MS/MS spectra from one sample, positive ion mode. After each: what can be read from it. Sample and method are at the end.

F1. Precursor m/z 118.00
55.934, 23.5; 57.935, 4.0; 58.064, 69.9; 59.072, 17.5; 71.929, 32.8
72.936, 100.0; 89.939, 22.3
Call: Likely inorganic or metal-containing ion. It comes off at 0.3 min.

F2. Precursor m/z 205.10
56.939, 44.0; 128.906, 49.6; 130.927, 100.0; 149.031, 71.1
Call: Likely inorganic or metal-containing ion. This scan alone may not settle the call. It comes off at 0.3 min.

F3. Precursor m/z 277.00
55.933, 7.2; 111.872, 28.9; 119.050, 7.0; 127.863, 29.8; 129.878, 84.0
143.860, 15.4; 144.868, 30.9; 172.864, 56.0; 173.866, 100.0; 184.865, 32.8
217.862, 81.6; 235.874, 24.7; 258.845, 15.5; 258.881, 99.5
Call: Likely inorganic or metal-containing ion. It comes off at 0.3 min.

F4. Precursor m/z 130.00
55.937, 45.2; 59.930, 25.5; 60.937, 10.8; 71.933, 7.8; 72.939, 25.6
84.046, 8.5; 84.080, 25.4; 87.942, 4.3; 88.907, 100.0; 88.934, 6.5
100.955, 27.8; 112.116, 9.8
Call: Likely inorganic or metal-containing ion. It comes off at 0.3 min.

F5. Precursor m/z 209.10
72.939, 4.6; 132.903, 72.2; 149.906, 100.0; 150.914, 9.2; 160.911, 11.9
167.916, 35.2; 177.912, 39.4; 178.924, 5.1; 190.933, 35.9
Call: Likely inorganic or metal-containing ion. It comes off at 0.3 min.

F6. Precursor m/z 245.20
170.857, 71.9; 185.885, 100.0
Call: Likely inorganic or metal-containing ion. This scan alone may not settle the call. It comes off at 0.3 min.

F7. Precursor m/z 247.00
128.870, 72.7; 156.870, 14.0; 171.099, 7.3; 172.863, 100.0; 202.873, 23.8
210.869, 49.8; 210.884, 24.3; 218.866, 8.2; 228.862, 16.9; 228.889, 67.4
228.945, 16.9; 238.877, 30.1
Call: Likely inorganic or metal-containing ion. It comes off at 0.3 min.

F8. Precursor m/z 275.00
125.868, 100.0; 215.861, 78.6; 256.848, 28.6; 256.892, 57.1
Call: Likely inorganic or metal-containing ion. This scan alone may not settle the call. It comes off at 0.3 min.

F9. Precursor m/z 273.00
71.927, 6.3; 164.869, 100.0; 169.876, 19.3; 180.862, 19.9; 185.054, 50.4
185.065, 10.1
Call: Likely inorganic or metal-containing ion. This scan alone may not settle the call. It comes off at 0.3 min.

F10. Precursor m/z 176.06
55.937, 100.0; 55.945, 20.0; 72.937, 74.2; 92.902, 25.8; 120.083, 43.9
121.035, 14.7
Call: Likely inorganic or metal-containing ion. It comes off at 0.4 min.

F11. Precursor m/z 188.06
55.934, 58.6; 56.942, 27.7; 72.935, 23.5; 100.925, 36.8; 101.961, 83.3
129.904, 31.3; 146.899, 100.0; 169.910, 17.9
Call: Likely inorganic or metal-containing ion. This scan alone may not settle the call. It comes off at 0.4 min.

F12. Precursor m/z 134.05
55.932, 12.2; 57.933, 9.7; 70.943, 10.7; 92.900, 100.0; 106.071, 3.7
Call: Likely inorganic or metal-containing ion. It comes off at 0.4 min.

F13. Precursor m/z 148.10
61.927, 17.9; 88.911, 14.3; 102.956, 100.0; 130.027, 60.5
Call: Likely inorganic or metal-containing ion. This scan alone may not settle the call. It comes off at 0.4 min.

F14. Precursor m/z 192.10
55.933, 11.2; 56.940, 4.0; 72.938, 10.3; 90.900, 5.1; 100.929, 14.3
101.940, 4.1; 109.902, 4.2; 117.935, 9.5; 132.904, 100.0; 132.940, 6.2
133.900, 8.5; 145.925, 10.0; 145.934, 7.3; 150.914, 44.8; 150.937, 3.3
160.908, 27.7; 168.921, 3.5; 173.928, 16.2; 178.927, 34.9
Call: Likely inorganic or metal-containing ion. It comes off at 0.4 min.

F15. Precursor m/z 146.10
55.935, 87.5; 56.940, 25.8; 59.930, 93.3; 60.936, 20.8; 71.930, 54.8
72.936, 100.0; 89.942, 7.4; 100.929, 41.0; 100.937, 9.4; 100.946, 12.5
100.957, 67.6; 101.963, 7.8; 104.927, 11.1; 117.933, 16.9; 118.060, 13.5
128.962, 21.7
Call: Likely inorganic or metal-containing ion. It comes off at 0.4 min.

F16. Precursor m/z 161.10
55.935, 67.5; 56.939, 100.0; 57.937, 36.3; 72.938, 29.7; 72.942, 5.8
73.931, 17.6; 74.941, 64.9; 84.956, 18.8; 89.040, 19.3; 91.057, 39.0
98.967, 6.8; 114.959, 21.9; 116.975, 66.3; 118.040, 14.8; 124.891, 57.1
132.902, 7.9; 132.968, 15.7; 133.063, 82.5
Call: Likely inorganic or metal-containing ion. It comes off at 0.4 min.

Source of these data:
Source: Mus musculus
Instrument: ABI Sciex 5600 TripleTOF
Sample metadata: material: serum; treatment: none (chow diet); genotype: wild type; chromatography: Reversed phase; ACQUITY UPLC BEH C18 (100 x 2.1mm,1.7um)
Data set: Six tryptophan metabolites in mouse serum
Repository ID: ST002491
